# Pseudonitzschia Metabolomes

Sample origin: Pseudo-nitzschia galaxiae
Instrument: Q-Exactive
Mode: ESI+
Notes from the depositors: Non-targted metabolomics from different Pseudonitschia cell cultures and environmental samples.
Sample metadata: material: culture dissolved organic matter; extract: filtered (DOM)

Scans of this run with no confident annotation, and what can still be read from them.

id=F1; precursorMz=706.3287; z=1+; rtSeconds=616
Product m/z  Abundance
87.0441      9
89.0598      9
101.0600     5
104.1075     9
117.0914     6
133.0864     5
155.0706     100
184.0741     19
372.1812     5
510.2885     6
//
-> Ion C32H52NO16+, likely [M+NH4]+ of C32H48O16; structure open. Another ion of the same compound would help confirm this. (p = 0.71).
Peaks: m/z 87.0441 C4H7O2+; m/z 89.0598 C4H9O2+; m/z 101.0600 C5H9O2+; m/z 117.0914 C6H13O2+; m/z 133.0864 C6H13O3+; m/z 155.0706 C8H11O3+; m/z 184.0741 C9H12O4+•; m/z 372.1812 C21H26NO5+

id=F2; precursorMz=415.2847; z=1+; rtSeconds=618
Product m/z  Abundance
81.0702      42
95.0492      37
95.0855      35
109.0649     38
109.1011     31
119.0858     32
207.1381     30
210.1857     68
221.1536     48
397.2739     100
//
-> Neutral losses: H2O to 397.2739. By mass alone: 119.0858 C9H11+, 109.1011 C8H13+, 109.0649 C7H9O+, 95.0855 C7H11+, 95.0492 C6H7O+, 81.0702 C6H9+. No formula scored well. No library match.

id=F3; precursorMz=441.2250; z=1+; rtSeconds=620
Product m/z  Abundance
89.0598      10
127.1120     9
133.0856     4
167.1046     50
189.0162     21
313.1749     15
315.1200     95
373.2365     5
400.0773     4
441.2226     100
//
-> By mass alone: 127.1120 C8H15O+, 89.0598 C4H9O2+. No formula scored well. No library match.

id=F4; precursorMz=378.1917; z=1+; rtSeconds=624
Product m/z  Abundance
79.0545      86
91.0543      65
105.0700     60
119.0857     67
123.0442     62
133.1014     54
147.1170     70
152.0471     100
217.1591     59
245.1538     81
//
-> Ion formula probably C20H28NO6+. (p = 0.83).
Peaks: m/z 79.0545 C6H7+; m/z 91.0543 C7H7+; m/z 105.0700 C8H9+; m/z 119.0857 C9H11+; m/z 123.0442 C7H7O2+; m/z 133.1014 C10H13+; m/z 147.1170 C11H15+; m/z 152.0471 C8H8O3+•; m/z 217.1591 C15H21O+; m/z 245.1538 C16H21O2+

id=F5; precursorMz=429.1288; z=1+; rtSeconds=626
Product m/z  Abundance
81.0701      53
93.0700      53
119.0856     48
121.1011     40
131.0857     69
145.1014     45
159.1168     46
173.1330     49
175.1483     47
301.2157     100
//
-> By mass alone: 173.1330 C13H17+, 159.1168 C12H15+, 145.1014 C11H13+, 131.0857 C10H11+, 121.1011 C9H13+, 119.0856 C9H11+, 93.0700 C7H9+, 81.0701 C6H9+. No formula scored well. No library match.

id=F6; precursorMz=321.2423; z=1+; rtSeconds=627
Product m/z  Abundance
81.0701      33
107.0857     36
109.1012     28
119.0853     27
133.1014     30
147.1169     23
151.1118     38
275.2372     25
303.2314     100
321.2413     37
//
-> [M+H]+ of C20H32O3; a weak lead is 12,15-Epoxy-13,14-dimethyloctadeca-12,14,16-trienoic acid, CC=Cc1oc(CCCCCCCCCCC(=O)O)c(C)c1C or something close to it. (p = 0.56).
Candidates for C20H32O3 [M+H]+, with the chance of each: 12,15-Epoxy-13,14-dimethyloctadeca-12,14,16-trienoic acid, CC=Cc1oc(CCCCCCCCCCC(=O)O)c(C)c1C, p=56%; 6-Oxocativic acid, CC1=CC(=O)C2C(C)(C)CCCC2(C)C1CCC(C)CC(=O)O, p=6%; something else, p=38%
Peaks: m/z 81.0701 C6H9+; m/z 107.0857 C8H11+; m/z 109.1012 C8H13+; m/z 119.0853 C9H11+; m/z 133.1014 C10H13+; m/z 147.1169 C11H15+; m/z 151.1118 C10H15O+; m/z 275.2372 C19H31O+ (CH2O2 lost); m/z 303.2314 C20H31O2+ (H2O lost); m/z 321.2413 C20H33O3+ precursor

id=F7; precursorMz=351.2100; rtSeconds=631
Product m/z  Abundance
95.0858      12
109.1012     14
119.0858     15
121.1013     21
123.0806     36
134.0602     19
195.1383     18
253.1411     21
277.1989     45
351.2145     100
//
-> By mass alone: 123.0806 C8H11O+, 121.1013 C9H13+, 119.0858 C9H11+, 109.1012 C8H13+, 95.0858 C7H11+. No formula scored well. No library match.

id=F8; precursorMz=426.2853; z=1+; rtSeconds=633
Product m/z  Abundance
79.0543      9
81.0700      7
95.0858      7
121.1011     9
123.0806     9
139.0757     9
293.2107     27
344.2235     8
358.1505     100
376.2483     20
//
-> Ion formula probably C23H40NO6+. Much of the strong signal is not assigned to this ion.
